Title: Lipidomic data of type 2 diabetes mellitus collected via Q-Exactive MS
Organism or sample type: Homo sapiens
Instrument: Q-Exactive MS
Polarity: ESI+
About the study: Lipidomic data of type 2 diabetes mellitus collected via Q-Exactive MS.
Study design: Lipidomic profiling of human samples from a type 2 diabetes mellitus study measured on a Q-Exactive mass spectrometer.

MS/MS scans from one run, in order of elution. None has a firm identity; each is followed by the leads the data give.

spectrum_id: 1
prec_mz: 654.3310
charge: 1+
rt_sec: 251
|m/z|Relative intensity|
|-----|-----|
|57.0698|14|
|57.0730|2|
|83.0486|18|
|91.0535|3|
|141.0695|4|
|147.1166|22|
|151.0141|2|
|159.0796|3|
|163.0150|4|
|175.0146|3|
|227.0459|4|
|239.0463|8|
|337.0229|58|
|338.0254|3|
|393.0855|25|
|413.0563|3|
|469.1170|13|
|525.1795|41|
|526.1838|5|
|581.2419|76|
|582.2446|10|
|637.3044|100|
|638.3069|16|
Ion formula probably C33H54NO8P2+.

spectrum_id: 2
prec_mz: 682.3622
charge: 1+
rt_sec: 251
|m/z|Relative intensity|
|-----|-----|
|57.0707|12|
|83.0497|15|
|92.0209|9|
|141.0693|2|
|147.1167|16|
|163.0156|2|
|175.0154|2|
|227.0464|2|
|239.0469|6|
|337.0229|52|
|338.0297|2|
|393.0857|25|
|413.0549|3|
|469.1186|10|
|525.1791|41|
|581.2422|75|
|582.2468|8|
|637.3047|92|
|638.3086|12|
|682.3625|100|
Precursor loses C2H7N to 637.3047. Low-mass fragments fit 83.0497 C5H7O+.

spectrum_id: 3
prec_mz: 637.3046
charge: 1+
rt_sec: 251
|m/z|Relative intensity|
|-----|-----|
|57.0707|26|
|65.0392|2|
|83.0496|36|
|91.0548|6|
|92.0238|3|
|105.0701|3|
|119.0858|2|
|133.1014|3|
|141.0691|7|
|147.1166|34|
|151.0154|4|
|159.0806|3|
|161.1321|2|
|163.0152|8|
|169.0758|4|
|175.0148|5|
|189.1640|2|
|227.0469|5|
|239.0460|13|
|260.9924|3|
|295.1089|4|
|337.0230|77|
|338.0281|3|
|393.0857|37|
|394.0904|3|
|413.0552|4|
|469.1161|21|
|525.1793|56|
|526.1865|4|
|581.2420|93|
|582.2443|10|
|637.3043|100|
Ion formula probably C33H51O8P2+.

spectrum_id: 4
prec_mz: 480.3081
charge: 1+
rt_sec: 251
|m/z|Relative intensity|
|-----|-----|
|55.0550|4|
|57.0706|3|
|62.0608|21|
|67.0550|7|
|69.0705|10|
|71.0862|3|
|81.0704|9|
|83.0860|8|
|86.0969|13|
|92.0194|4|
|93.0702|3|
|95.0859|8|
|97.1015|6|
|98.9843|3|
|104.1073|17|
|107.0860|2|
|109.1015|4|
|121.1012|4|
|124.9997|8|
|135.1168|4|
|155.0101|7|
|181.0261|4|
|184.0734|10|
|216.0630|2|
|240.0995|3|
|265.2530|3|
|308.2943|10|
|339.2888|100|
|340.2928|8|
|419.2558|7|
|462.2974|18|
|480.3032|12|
Composition C23H47NO7P+; not identified further.

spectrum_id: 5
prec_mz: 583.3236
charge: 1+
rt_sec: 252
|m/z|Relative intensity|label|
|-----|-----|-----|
|57.0707|21|C4H9+|
|67.0549|7|C5H7+|
|69.0705|4|C5H9+|
|71.0861|22|C5H11+|
|73.0293|2||
|81.0343|2||
|81.0703|11|C6H9+|
|83.0497|5|C5H7O+|
|83.0859|11|C6H11+|
|85.1018|18|C6H13+|
|92.0206|4||
|95.0859|19|C7H11+|
|97.1013|9|C7H13+|
|98.9846|42|H4O4P+|
|109.0289|3||
|109.1015|11|C8H13+|
|155.0102|100|C3H8O5P+|
|267.2668|2||
|297.1238|18||
|298.1273|2||
|317.0629|10||
|337.0228|3||
|341.3045|91||
|341.3465|3||
|342.3097|3||
|421.2701|11||
|429.3192|8||
|454.7101|2||
|470.1173|3||
|527.1862|2||
|565.3085|9||
Probably LPI 18:0, C27H53O12P, as [M+H-H2O]+.

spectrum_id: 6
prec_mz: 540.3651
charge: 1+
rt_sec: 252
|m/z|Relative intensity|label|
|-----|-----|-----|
|60.0412|3||
|60.0816|9|C3H10N+|
|86.0969|28|C5H12N+|
|104.1073|100|C5H14NO+|
|124.9998|13|C2H6O4P+|
|184.0732|77|C5H15NO4P+|
|522.3554|4|C26H53NO7P+ (loss of H2O)|
|540.3652|55|precursor|
C26H55NO8P+; most likely C26H54NO8P as [M+H]+. No structure assigned. Class: Glycerophospholipids.

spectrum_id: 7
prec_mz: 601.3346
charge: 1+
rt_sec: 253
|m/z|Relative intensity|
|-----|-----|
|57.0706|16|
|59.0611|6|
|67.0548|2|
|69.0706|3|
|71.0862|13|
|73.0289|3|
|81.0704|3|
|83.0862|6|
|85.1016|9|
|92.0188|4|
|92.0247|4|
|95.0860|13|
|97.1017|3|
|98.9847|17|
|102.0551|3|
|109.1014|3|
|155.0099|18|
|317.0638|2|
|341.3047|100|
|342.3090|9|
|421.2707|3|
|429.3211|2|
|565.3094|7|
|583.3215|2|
Composition C27H54O12P+; not identified further.

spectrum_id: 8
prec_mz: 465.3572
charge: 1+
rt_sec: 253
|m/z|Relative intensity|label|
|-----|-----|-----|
|67.0550|28|C5H7+|
|69.0705|27|C5H9+|
|71.0863|61|C5H11+|
|79.0546|13|C6H7+|
|81.0703|32|C6H9+|
|83.0859|10|C6H11+|
|89.0600|13||
|91.0543|11|C7H7+|
|93.0703|16|C7H9+|
|95.0858|34|C7H11+|
|99.0807|27|C6H11O+|
|105.0703|13|C8H9+|
|107.0857|15|C8H11+|
|109.1016|14|C8H13+|
|119.0856|15|C9H11+|
|121.0642|10|C8H9O+|
|123.1173|11|C9H15+|
|131.0854|15|C10H11+|
|133.1012|11|C10H13+|
|141.1274|9|C9H17O+|
|145.1005|28||
|147.1168|10|C11H15+|
|161.1319|10|C12H17+|
|173.1320|10|C13H17+|
|189.1623|10||
|270.3160|10||
|315.2313|33||
|331.2602|9||
|383.3320|11|C27H43O+ (loss of CH6O4)|
|387.3290|25||
|401.3419|26|C27H45O2+ (loss of CH2O2 + H2O)|
|411.3263|55|C28H43O2+ (loss of 3 H2O)|
|429.3348|100||
|430.3394|15||
|447.3464|79||
|448.3504|13||
Composition C28H49O5+; not identified further.

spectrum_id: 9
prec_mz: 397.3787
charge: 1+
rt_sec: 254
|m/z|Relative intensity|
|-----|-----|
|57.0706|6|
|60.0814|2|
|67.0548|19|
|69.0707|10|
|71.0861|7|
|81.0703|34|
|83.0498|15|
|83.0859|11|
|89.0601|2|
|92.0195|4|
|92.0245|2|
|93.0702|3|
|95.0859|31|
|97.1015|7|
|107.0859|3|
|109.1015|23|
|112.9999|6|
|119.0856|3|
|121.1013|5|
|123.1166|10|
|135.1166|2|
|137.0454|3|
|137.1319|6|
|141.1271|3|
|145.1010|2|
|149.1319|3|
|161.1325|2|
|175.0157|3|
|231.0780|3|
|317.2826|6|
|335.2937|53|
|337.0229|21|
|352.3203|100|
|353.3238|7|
Low-mass fragments fit 109.1015 C8H13+, 97.1015 C7H13+, 95.0859 C7H11+, 83.0859 C6H11+, 83.0498 C5H7O+, 81.0703 C6H9+, 71.0861 C5H11+, 67.0548 C5H7+.

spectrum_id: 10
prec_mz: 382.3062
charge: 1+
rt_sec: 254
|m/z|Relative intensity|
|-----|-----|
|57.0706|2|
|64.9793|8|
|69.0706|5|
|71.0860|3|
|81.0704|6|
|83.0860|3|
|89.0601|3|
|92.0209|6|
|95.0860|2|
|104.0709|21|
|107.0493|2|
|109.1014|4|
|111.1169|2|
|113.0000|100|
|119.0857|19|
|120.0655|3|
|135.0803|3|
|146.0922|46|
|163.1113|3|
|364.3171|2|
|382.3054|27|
Low-mass fragments fit 119.0857 C9H11+, 104.0709 C4H10NO2+, 81.0704 C6H9+, 69.0706 C5H9+.

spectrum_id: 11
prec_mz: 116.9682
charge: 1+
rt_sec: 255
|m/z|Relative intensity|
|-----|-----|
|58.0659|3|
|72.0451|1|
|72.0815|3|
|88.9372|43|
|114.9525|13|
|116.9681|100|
Likely inorganic or metal-containing ion.

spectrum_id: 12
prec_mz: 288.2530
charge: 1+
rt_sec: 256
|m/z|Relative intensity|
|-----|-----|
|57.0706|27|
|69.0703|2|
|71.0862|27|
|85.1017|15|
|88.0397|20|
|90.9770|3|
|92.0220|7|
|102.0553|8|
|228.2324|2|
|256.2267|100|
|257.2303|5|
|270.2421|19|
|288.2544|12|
Composition C16H34NO3+; not identified further.

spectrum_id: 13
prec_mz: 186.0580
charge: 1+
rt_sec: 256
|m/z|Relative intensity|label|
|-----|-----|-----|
|84.9602|3||
|88.0220|2|C3H6NS+ (loss of C5H6O2)|
|92.0209|1||
|93.0577|4|C6H7N+•|
|106.0654|15|C7H8N+ (loss of CH4O2S)|
|124.9998|1||
|130.1588|2||
|168.0475|4|C8H10NOS+ (loss of H2O)|
|186.0579|100|precursor|
Ion formula probably C8H12NO2S+.

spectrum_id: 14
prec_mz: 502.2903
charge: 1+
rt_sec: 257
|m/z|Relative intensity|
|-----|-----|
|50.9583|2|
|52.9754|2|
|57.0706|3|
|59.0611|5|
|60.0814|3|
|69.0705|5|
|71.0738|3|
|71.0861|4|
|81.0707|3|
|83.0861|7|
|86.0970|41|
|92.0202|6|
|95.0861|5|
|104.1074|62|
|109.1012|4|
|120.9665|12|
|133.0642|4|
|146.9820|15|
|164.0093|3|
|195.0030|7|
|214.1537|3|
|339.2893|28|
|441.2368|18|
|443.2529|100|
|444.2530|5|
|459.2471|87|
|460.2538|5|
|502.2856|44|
Composition C23H46NNaO7P+; not identified further.

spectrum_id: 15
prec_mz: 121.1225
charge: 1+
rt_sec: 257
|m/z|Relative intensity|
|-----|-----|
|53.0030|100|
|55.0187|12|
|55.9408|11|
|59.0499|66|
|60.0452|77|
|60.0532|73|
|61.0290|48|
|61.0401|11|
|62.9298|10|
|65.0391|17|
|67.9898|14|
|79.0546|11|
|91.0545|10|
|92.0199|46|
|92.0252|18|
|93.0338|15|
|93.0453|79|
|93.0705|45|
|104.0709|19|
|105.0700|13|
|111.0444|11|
No confident match or formula.
